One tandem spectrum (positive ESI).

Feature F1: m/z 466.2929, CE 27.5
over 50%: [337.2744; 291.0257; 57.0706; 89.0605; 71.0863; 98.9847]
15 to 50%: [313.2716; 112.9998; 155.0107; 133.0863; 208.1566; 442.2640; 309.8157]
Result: Tentative composition C22H45NO7P+. (p = 0.82).
Peak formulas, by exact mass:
  57.0706 C4H9+
  71.0863 C5H11+
  89.0605 C4H9O2+
  98.9847 H4O4P+
  112.9998 CH6O4P+
  133.0863 C6H13O3+
  155.0107 C3H8O5P+
  337.2744 C21H37O3+

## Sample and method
Organism listed for the study: Scutellaria barbata
MS platform: Q Exactive
Data set: Reference metabolome of Scutellaria barbata, several tissues, redundant spectra removed
